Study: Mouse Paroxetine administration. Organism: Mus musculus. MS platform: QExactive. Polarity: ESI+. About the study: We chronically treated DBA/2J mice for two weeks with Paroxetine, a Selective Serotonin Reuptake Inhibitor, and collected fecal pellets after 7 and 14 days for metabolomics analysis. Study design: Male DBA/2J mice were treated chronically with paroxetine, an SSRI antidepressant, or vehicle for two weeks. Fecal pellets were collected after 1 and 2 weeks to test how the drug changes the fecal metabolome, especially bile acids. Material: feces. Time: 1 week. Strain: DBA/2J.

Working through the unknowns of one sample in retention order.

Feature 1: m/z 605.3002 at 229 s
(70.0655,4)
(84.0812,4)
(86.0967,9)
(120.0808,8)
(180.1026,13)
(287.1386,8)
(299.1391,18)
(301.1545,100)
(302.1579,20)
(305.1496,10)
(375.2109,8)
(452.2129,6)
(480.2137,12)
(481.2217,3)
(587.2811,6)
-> Low-mass fragments fit 86.0967 C5H12N+. No confident formula. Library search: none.

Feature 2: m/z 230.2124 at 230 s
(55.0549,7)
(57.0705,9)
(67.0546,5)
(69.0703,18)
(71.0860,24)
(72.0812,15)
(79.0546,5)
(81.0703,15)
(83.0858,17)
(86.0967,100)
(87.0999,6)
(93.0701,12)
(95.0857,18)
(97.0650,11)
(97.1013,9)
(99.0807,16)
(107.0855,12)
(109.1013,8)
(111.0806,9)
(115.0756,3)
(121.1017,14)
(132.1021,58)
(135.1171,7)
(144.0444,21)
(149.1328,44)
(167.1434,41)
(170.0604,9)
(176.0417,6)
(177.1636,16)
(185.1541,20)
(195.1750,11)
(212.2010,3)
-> Ion C13H28NO2+, likely [M+H]+ of C13H27NO2; structure open. (p = 0.79).
Fragment ions: 55.0549: C4H7+; 57.0705: C4H9+; 67.0546: C5H7+; 69.0703: C5H9+; 71.0860: C5H11+; 72.0812: C4H10N+; 79.0546: C6H7+; 81.0703: C6H9+; 83.0858: C6H11+; 86.0967: C5H12N+; 93.0701: C7H9+; 95.0857: C7H11+; 97.0650: C6H9O+; 97.1013: C7H13+; 99.0807: C6H11O+; 107.0855: C8H11+; 109.1013: C8H13+; 111.0806: C7H11O+; 121.1017: C9H13+; 132.1021: C6H14NO2+ (loss of C7H14); 135.1171: C10H15+ (loss of C3H13NO2); 149.1328: C11H17+ (loss of C2H11NO2); 167.1434: C11H19O+ (loss of C2H9NO); 177.1636: C13H21+ (loss of 2 H2O + NH3); 185.1541: C11H21O2+ (loss of C2H7N); 195.1750: C13H23O+ (loss of H2O + NH3)

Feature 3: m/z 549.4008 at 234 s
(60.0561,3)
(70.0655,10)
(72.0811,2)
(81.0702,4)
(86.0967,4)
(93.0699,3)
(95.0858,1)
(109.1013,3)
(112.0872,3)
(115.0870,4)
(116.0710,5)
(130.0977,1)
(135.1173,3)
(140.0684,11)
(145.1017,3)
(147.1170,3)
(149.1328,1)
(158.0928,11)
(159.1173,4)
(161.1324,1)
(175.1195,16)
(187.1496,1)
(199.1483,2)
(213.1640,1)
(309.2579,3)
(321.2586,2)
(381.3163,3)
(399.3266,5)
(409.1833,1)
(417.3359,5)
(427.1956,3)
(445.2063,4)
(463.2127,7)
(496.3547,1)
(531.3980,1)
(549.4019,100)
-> [M+H]+ of C30H52N4O5; probably Arg-UDCA, CC(CCC(=O)NC(CCCNC(=N)N)C(=O)O)C1CCC2C3C(O)CC4CC(O)CCC4(C)C3CCC12C or a near isomer. Likely class: Steroids and steroid derivatives. (p = 0.86).
Fragment ions: 70.0655: C4H8N+; 72.0811: C4H10N+; 81.0702: C6H9+; 86.0967: C5H12N+; 93.0699: C7H9+; 95.0858: C7H11+; 109.1013: C8H13+; 112.0872: C5H10N3+; 115.0870: C5H11N2O+; 116.0710: C5H10NO2+; 130.0977: C5H12N3O+; 135.1173: C10H15+; 145.1017: C11H13+; 147.1170: C11H15+; 149.1328: C11H17+; 158.0928: C6H12N3O2+; 159.1173: C12H15+; 161.1324: C12H17+; 175.1195: C6H15N4O2+; 199.1483: C15H19+; 213.1640: C16H21+; 309.2579: C23H33+; 381.3163: C27H41O+; 399.3266: C27H43O2+; 417.3359: C27H45O3+; 496.3547: C30H46N3O3+ (loss of 2 H2O + NH3); 549.4019: precursor

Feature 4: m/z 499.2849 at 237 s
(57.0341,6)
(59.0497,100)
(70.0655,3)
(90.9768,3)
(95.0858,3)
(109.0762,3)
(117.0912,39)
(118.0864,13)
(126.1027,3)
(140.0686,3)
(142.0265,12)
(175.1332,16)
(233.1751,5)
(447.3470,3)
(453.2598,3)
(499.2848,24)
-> Low-mass fragments fit 118.0864 C5H12NO2+, 117.0912 C6H13O2+, 59.0497 C3H7O+, 57.0341 C3H5O+. No confident formula. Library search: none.

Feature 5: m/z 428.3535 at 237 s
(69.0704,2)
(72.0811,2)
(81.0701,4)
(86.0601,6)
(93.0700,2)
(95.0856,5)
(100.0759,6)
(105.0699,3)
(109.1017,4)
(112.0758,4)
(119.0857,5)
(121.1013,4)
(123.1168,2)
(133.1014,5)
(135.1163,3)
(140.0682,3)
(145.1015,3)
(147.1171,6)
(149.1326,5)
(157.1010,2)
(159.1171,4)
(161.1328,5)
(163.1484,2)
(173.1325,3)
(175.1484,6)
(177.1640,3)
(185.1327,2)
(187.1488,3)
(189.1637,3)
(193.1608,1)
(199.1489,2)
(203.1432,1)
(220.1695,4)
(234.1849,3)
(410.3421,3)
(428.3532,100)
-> Tentative composition C28H46NO2+. A better scan would help confirm this. (p = 0.88).
Fragment ions: 69.0704: C5H9+; 72.0811: C4H10N+; 81.0701: C6H9+; 86.0601: C4H8NO+; 93.0700: C7H9+; 95.0856: C7H11+; 100.0759: C5H10NO+; 105.0699: C8H9+; 109.1017: C8H13+; 112.0758: C6H10NO+; 119.0857: C9H11+; 121.1013: C9H13+; 123.1168: C9H15+; 133.1014: C10H13+; 135.1163: C10H15+; 145.1015: C11H13+; 147.1171: C11H15+; 149.1326: C11H17+; 157.1010: C12H13+; 159.1171: C12H15+; 161.1328: C12H17+; 163.1484: C12H19+; 173.1325: C13H17+; 175.1484: C13H19+; 177.1640: C13H21+; 185.1327: C14H17+; 187.1488: C14H19+; 189.1637: C14H21+; 199.1489: C15H19+; 203.1432: C14H19O+; 220.1695: C14H22NO+; 234.1849: C15H24NO+; 410.3421: C28H44NO+ (loss of H2O); 428.3532: precursor

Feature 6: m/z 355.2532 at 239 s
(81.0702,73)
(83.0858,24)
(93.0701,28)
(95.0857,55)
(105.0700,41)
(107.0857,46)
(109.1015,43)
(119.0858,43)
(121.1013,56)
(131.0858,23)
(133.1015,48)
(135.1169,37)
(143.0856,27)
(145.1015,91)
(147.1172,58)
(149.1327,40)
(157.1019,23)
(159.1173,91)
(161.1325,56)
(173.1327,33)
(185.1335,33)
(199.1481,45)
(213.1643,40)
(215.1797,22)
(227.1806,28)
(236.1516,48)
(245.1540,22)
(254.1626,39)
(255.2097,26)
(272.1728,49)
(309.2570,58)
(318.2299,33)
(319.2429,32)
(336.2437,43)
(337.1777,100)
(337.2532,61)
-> Low-mass fragments fit 149.1327 C11H17+, 147.1172 C11H15+, 145.1015 C11H13+, 143.0856 C11H11+, 135.1169 C10H15+, 133.1015 C10H13+, 131.0858 C10H11+, 121.1013 C9H13+, 119.0858 C9H11+, 109.1015 C8H13+, 107.0857 C8H11+, 105.0700 C8H9+, 95.0857 C7H11+, 93.0701 C7H9+, 83.0858 C6H11+, 81.0702 C6H9+. No confident formula. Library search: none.

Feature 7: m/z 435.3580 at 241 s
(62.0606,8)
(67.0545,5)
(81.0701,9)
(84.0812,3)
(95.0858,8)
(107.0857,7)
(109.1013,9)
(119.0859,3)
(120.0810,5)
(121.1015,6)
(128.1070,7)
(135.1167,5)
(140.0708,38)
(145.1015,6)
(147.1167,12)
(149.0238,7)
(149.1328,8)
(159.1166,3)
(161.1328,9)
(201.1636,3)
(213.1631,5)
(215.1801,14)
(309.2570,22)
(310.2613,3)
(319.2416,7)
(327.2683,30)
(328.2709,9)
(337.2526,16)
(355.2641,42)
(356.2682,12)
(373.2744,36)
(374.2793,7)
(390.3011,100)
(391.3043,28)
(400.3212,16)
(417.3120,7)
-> Ion C26H47N2O3+, likely [M+NH4]+ of C26H43NO3; structure open. (p = 0.84).
Candidates for C26H43NO3 [M+NH4]+, with the chance of each: CC(CCC(=O)N(C)C)C1CCC2C3CCC4CC(O)CCC4(C)C3CC(=O)C12C (in silico): 18%; something else: 82%
Fragment ions: 62.0606: C2H8NO+; 67.0545: C5H7+; 81.0701: C6H9+; 95.0858: C7H11+; 107.0857: C8H11+; 109.1013: C8H13+; 121.1015: C9H13+; 128.1070: C7H14NO+; 135.1167: C10H15+; 140.0708: C7H10NO2+; 145.1015: C11H13+; 147.1167: C11H15+; 149.0238: C8H5O3+; 149.1328: C11H17+; 161.1328: C12H17+; 213.1631: C16H21+; 215.1801: C16H23+; 309.2570: C23H33+; 327.2683: C23H35O+; 390.3011: C24H40NO3+ (loss of C2H7N); 400.3212: C26H42NO2+ (loss of H2O + NH3)

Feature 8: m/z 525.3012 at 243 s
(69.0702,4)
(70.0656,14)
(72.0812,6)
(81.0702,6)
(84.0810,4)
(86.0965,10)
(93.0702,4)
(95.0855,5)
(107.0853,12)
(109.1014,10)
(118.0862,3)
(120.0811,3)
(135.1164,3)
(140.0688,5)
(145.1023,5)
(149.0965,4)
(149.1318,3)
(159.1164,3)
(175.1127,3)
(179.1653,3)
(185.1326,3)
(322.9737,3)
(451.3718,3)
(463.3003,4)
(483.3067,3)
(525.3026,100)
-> Low-mass fragments fit 159.1164 C12H15+, 149.0965 C10H13O+, 135.1164 C10H15+, 118.0862 C5H12NO2+, 109.1014 C8H13+, 107.0853 C8H11+, 95.0855 C7H11+, 93.0702 C7H9+, 86.0965 C5H12N+, 84.0810 C5H10N+, 81.0702 C6H9+, 72.0812 C4H10N+, 70.0656 C4H8N+, 69.0702 C5H9+. Commonly read as 86.0965 (leucine or isoleucine immonium), 84.0810 (lysine or pipecolate immonium), 70.0656 (proline immonium), though other structures fit. No confident formula. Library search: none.
